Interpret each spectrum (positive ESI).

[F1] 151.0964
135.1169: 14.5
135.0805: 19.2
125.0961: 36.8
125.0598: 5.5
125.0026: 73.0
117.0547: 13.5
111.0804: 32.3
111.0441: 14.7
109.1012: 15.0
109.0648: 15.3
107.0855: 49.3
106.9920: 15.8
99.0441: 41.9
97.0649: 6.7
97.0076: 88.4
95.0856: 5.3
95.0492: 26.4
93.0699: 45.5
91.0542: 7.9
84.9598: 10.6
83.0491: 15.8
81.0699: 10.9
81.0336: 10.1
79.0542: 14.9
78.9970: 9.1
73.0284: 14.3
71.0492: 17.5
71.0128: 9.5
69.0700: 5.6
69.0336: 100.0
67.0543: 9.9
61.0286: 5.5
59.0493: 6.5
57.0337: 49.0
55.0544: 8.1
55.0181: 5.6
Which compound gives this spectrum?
C6H15O4+; most likely C6H14O4 as [M+H]+. No structure assigned. Some main peaks are unassigned, so the spectrum may be mixed. RT = 3.7 min

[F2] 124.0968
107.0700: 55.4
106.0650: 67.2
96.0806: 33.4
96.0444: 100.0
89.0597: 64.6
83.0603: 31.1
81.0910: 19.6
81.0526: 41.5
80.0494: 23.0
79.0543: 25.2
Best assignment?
Losses from the precursor: NH3 to 107.0700, H2O + NH3 to 89.0597, HNCO to 81.0910. Small ions: 107.0700 C4H11O3+. Formula: undetermined. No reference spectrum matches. RT = 3.5 min

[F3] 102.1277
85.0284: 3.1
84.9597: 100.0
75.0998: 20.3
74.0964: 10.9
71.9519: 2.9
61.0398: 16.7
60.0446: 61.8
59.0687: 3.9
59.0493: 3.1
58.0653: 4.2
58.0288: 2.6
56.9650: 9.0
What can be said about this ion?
C6H16N+; most likely C6H15N as [M+H]+. No structure assigned. Some main peaks are unassigned, so the spectrum may be mixed. RT = 3.5 min

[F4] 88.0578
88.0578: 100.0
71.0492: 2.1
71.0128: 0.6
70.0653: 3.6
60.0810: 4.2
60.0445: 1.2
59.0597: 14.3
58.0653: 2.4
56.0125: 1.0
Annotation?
Formula: undetermined. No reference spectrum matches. RT = 3.5 min

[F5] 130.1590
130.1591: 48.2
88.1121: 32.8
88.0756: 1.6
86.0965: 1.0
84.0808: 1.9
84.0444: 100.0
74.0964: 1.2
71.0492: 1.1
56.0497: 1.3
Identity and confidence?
The ion is C8H20N+. Some main peaks are unassigned, so the spectrum may be mixed. RT = 3.7 min

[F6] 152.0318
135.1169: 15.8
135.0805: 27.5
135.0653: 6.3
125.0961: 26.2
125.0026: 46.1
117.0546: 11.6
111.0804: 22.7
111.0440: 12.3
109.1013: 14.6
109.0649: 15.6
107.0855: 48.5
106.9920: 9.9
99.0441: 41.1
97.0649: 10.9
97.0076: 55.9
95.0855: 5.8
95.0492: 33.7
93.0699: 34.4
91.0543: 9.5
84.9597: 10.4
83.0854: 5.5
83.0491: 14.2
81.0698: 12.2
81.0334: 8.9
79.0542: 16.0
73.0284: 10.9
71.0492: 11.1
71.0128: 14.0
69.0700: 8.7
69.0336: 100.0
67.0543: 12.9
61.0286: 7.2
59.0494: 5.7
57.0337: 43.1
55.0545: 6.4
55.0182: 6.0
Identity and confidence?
The ion is C5H7NNaO3+. This ion alone may not settle the call. Some main peaks are unassigned, so the spectrum may be mixed. RT = 3.5 min

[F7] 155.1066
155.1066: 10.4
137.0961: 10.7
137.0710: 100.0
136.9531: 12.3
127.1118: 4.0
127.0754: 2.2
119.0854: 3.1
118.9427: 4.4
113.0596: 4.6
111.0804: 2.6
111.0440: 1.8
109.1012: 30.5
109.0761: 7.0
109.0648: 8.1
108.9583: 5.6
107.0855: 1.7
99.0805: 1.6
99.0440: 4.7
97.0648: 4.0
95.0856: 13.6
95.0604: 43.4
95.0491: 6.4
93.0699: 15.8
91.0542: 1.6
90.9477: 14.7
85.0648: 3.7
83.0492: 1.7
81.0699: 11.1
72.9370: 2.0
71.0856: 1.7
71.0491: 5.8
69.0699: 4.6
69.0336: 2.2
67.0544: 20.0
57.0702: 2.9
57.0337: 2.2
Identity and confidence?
The ion is C9H15O2+. Some main peaks are unassigned, so the spectrum may be mixed. RT = 3.9 min

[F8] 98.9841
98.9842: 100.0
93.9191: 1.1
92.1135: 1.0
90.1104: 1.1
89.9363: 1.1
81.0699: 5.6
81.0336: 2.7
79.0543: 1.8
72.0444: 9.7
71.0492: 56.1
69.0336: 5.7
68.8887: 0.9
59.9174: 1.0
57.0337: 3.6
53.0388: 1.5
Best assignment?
Formula: undetermined. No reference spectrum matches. RT = 3.9 min

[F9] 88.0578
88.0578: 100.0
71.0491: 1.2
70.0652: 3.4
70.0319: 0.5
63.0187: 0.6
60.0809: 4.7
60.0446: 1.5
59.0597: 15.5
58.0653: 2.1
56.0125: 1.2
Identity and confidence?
Formula: undetermined. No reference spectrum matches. RT = 3.8 min

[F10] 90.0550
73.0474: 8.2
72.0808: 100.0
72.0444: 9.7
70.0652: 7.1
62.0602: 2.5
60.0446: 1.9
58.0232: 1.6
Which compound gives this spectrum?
The ion is C3H8NO2+. RT = 3.6 min

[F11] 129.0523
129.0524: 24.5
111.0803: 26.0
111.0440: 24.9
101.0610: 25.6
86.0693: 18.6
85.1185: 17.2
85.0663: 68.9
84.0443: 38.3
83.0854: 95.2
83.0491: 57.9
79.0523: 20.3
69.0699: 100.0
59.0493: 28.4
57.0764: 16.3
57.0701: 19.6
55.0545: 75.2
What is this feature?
Tentative composition C4H10NaO3+. RT = 3.5 min

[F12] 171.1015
171.1015: 11.4 [C9H15O3+ (precursor)]
155.0693: 1.8
153.1272: 6.2
153.0910: 29.6 [C9H13O2+ loss of H2O]
143.0016: 2.0
135.1167: 4.9
135.0804: 15.3 [C9H11O+ loss of 2 H2O]
125.0961: 31.0 [C8H13O+ loss of CH2O2]
111.0804: 15.5 [C7H11O+ loss of C2H4O2]
111.0440: 8.6 [C6H7O2+ loss of C3H8O]
109.1010: 7.3 [C8H13+ loss of CH2O3]
109.0647: 7.1 [C7H9O+ loss of C2H6O2]
107.0855: 22.5 [C8H11+ loss of CH2O2 + H2O]
101.0598: 4.0
101.0234: 2.1
99.0439: 5.8 [C5H7O2+ loss of C4H8O]
97.0647: 8.4 [C6H9O+ loss of C3H6O2]
95.0855: 4.8 [C7H11+ loss of C2H4O3]
95.0491: 5.6 [C6H7O+ loss of C3H8O2]
93.0699: 15.9 [C7H9+ loss of C2H6O3]
90.0530: 2.2
89.0709: 100.0
83.0855: 30.1 [C6H11+ loss of C3H4O3]
83.0490: 7.9 [C5H7O+ loss of C4H8O2]
81.0698: 6.1 [C6H9+ loss of C3H6O3]
79.0541: 5.0 [C6H7+ loss of C3H8O3]
73.0285: 9.6 [C3H5O2+ loss of C6H10O]
72.0444: 80.8
71.0491: 8.6 [C4H7O+]
69.0700: 12.9 [C5H9+]
67.0543: 4.7 [C5H7+]
66.0176: 1.6
57.0700: 11.1 [C4H9+]
57.0336: 7.3 [C3H5O+]
55.0544: 11.5 [C4H7+]
53.0002: 1.6
Best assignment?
C9H15O3+; most likely C9H14O3 as [M+H]+. No structure assigned. RT = 3.5 min

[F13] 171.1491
171.1492: 100.0 [C9H19N2O+ (precursor)]
153.1275: 2.8
153.0910: 17.5
135.1167: 2.1
135.0804: 7.5
125.0961: 17.5 [C8H13O+ loss of CH6N2]
125.0594: 1.3
111.0804: 9.4 [C7H11O+ loss of C2H8N2]
111.0442: 5.3
109.1013: 3.8 [C8H13+ loss of CH6N2O]
109.0649: 2.7
107.0855: 14.1 [C8H11+ loss of CH8N2O]
101.0598: 1.7
99.0440: 4.4
97.1015: 1.9
97.0648: 4.1 [C6H9O+ loss of C3H10N2]
95.0855: 4.4 [C7H11+ loss of C2H8N2O]
95.0491: 3.5
94.0599: 1.7
93.0699: 9.2 [C7H9+ loss of C2H10N2O]
89.0709: 62.8 [C3H9N2O+ loss of C6H10]
86.0186: 1.2
85.9962: 1.1
85.0649: 1.4
83.0855: 14.6 [C6H11+ loss of C3H8N2O]
83.0491: 5.7 [C5H7O+ loss of C4H12N2]
81.0699: 3.8 [C6H9+ loss of C3H10N2O]
79.0542: 4.6 [C6H7+ loss of C3H12N2O]
73.0283: 3.7
72.0444: 39.4 [C3H6NO+ loss of C6H13N]
71.0492: 5.7 [C4H7O+]
69.0699: 7.7 [C5H9+]
67.0542: 2.0
57.0700: 6.1 [C4H9+]
57.0337: 3.9 [C3H5O+]
55.0544: 8.3 [C4H7+]
Identity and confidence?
Tentative composition C9H19N2O+. This spectrum alone may not be enough to confirm it. RT = 3.8 min.
Chance of each structure for C9H18N2O [M+H]+: 14% 3-Cyclohexyl-1,1-dimethylurea, CN(C)C(=O)NC1CCCCC1; 86% other

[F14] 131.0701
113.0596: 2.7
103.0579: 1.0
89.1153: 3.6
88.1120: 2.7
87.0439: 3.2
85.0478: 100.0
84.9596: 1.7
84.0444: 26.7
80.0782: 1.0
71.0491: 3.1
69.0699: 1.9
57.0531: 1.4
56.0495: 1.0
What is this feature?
C6H11O3+; most likely C6H10O3 as [M+H]+. No structure assigned. Some main peaks are unassigned, so the spectrum may be mixed. RT = 3.5 min

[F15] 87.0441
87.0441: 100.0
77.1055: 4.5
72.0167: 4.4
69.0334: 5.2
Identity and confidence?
C4H7O2+; most likely C4H6O2 as [M+H]+. No structure assigned. RT = 3.6 min

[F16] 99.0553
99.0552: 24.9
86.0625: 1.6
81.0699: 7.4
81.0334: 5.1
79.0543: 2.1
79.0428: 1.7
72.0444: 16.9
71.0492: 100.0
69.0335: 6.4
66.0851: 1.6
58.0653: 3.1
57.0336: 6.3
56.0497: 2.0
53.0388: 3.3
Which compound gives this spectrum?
C4H7N2O+; most likely C4H6N2O as [M+H]+. No structure assigned. RT = 3.8 min

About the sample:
MS platform: Q Exactive HF
Run type: pooled QC
Method: reverse phase, positive mode, data dependent acquisition, Q Exactive HF
Study: Komagataella phaffii metabolites RP MeOH
